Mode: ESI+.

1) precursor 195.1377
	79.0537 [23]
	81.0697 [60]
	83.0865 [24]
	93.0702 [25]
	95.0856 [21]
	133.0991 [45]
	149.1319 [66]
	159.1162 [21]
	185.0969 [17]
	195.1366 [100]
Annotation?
Composition C12H19O2+; not identified further. It comes off at 4.0 min.

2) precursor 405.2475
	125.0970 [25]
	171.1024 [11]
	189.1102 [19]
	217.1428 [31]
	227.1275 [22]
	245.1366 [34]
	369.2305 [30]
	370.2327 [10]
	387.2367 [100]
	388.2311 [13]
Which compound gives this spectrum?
Ion formula probably C20H37O8+. This scan alone may not settle the call. It comes off at 4.0 min.
Fragment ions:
  217.1428 C11H21O4+
  227.1275 C12H19O4+
  245.1366 C12H21O5+
  387.2367 C20H35O7+

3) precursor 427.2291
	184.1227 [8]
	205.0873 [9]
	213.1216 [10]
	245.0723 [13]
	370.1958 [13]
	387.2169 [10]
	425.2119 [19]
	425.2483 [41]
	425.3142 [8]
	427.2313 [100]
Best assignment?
Composition C20H36NaO8+; not identified further. Another ion of the same compound would help confirm this. It comes off at 4.1 min.

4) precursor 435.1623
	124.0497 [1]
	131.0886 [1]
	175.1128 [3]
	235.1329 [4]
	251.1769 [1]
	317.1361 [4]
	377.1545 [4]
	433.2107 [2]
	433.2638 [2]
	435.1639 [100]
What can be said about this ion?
Ion formula probably C20H28NaO9+. It comes off at 4.1 min.

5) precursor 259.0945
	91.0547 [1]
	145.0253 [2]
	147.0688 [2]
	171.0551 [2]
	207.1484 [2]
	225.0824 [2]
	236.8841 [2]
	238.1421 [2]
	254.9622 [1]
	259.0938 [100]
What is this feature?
Ion formula probably C13H16NaO4+. This scan alone may not settle the call. It comes off at 4.1 min.

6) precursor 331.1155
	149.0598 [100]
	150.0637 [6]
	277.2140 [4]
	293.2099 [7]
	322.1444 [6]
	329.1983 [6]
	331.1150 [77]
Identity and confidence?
Ion formula probably C16H20NaO6+. This scan alone may not settle the call. It comes off at 4.1 min.
Fragment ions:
  149.0598 C9H9O2+
  331.1150 precursor

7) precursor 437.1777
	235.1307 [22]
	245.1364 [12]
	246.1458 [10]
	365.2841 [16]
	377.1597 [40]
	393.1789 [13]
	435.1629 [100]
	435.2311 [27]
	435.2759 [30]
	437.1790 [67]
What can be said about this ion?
Ion formula probably C20H30NaO9+. It comes off at 4.1 min.

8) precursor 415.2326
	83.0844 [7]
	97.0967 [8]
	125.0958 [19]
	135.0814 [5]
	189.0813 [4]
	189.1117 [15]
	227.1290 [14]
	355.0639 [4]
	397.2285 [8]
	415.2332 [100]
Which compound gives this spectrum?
Composition C21H35O8+; not identified further. This scan alone may not settle the call. It comes off at 4.1 min.

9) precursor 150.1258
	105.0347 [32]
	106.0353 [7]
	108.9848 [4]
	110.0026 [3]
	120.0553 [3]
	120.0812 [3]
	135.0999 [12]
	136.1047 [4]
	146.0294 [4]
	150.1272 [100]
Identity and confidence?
Formula: undetermined. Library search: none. It comes off at 4.2 min.

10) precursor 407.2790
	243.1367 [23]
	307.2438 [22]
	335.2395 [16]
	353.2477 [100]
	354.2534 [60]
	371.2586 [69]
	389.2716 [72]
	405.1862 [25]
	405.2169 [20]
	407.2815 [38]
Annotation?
C24H39O5+; most likely C24H38O5 as [M+H]+. No structure assigned. It comes off at 4.2 min.

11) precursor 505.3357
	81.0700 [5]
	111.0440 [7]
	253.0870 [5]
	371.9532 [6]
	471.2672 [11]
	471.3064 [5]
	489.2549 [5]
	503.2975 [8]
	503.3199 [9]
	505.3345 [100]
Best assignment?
Ion formula probably C24H50NaO9+. Another ion of the same compound would help confirm this. It comes off at 4.2 min.

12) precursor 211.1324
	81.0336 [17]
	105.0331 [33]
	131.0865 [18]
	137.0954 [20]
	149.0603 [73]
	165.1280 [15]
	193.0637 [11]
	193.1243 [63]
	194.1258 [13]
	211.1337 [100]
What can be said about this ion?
C12H19O3+; most likely C12H18O3 as [M+H]+. No structure assigned. It comes off at 4.3 min.

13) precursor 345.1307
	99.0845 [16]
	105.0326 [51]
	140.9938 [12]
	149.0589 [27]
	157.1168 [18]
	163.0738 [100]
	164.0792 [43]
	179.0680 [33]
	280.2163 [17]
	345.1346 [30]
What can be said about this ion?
Ion formula probably C17H22NaO6+. It comes off at 4.3 min.

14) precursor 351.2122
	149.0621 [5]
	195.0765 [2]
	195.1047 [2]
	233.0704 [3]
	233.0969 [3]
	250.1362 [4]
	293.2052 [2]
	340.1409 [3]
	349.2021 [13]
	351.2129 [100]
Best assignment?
Ion formula probably C18H32NaO5+. Another ion of the same compound would help confirm this. It comes off at 4.3 min.

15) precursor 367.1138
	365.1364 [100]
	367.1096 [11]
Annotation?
Ion formula probably C19H20NaO6+. This scan alone may not settle the call. Much of the strong signal is not assigned to this ion. It comes off at 4.3 min.

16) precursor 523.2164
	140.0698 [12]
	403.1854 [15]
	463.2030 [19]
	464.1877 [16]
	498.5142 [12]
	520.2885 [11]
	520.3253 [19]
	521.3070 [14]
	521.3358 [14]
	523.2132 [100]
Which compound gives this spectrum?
Ion formula probably C24H36NaO11+. This scan alone may not settle the call. Much of the strong signal is not assigned to this ion. It comes off at 4.3 min.

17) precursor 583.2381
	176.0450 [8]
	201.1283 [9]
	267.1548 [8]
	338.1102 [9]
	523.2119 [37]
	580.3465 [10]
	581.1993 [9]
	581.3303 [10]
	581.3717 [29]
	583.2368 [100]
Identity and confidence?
Composition C26H40NaO13+; not identified further. This scan alone may not settle the call. It comes off at 4.4 min.

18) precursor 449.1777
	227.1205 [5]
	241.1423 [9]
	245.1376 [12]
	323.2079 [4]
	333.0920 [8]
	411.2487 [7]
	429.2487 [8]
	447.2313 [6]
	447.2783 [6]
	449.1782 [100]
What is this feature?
Ion formula probably C21H30NaO9+. This scan alone may not settle the call. It comes off at 4.4 min.

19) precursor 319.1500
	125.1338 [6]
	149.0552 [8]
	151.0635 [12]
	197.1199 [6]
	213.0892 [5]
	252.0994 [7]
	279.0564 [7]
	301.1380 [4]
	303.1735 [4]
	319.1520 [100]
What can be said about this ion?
Ion formula probably C16H24NaO5+. This scan alone may not settle the call. It comes off at 4.4 min.

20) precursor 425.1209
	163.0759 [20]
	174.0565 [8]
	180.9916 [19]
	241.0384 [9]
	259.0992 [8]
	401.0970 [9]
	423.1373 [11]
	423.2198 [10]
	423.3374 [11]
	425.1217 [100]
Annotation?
Ion formula probably C21H22NaO8+. This scan alone may not settle the call. It comes off at 4.4 min.

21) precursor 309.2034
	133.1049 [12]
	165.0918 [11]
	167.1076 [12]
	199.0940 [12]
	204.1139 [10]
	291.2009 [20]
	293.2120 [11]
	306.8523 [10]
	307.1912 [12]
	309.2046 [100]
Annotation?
Formula: undetermined. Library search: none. It comes off at 4.4 min.

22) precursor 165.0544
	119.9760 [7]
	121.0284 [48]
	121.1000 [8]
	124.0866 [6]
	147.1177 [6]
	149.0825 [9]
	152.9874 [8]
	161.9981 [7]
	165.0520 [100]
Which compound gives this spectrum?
Ranked ion formulas (unconfirmed): C9H9O3+ (score 0.26, explains 27%). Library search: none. It comes off at 4.5 min.

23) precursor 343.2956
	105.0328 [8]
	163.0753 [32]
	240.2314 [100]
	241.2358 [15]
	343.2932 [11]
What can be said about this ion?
Ion formula probably C19H39N2O3+. This scan alone may not settle the call. It comes off at 4.5 min.
Fragment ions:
  105.0328 C7H5O+
  163.0753 C10H11O2+
  240.2314 C15H30NO+
  343.2932 precursor

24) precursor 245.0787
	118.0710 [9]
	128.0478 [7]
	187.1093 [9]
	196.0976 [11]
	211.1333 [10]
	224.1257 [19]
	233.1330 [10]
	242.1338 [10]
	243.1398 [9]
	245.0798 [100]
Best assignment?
Ion formula probably C12H14NaO4+. This scan alone may not settle the call. It comes off at 4.5 min.

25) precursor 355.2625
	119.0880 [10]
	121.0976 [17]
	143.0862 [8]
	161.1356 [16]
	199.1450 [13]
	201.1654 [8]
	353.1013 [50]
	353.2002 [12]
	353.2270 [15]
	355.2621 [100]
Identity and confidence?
Composition C24H35O2+; not identified further. This scan alone may not settle the call. Much of the strong signal is not assigned to this ion. It comes off at 4.5 min.

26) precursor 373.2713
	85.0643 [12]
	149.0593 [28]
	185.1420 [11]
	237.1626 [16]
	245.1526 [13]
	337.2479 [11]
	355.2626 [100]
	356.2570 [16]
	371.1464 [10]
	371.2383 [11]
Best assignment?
C24H37O3+; most likely C24H36O3 as [M+H]+. No structure assigned. This scan alone may not settle the call. It comes off at 4.5 min.
Fragment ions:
  85.0643 C5H9O+
  149.0593 C9H9O2+
  245.1526 C16H21O2+
  355.2626 C24H35O2+

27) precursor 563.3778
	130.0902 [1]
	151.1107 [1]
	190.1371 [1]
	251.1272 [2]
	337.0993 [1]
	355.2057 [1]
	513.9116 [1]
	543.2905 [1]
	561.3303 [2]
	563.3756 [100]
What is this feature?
Ion formula probably C27H56NaO10+. Another ion of the same compound would help confirm this. It comes off at 4.6 min.

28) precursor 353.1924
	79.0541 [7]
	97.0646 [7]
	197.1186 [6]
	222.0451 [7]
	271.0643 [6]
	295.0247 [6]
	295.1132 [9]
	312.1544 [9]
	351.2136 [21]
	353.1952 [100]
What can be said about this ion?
Ion formula probably C17H30NaO6+. Another ion of the same compound would help confirm this. It comes off at 4.6 min.

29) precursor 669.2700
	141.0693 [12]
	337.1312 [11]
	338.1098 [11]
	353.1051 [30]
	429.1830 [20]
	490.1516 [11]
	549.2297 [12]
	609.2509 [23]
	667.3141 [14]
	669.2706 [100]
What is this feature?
Ion formula probably C30H46NaO15+. This scan alone may not settle the call. It comes off at 4.6 min.
Fragment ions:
  141.0693 C11H9+
  338.1098 C27H14+•
  353.1051 C11H22NaO11+
  609.2509 C28H42NaO13+
  669.2706 precursor

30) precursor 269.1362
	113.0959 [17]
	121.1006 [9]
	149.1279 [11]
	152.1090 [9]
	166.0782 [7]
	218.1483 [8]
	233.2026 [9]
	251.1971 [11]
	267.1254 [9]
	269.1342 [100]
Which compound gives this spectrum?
Ion formula probably C12H22NaO5+. Another ion of the same compound would help confirm this. It comes off at 4.7 min.

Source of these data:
Organism: Homo sapiens
Instrument: maXis
Study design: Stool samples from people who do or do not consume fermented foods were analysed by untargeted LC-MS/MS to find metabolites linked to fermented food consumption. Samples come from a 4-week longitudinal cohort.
Sample: material: feces
Dataset: Danone fermentation study
